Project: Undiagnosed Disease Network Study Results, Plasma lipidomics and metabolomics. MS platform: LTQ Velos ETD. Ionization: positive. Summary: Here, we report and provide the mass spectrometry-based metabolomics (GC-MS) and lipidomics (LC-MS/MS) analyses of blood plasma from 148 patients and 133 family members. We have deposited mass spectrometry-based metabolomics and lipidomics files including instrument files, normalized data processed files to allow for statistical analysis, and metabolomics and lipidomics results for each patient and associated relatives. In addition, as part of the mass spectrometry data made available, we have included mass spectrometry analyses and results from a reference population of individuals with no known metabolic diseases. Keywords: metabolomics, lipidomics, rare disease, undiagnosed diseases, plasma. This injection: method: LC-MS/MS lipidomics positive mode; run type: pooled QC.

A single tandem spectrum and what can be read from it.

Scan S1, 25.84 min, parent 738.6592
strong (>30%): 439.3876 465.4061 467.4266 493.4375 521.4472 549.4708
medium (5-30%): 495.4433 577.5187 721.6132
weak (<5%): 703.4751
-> The ion is C45H88NO6+. This scan alone may not settle the call.
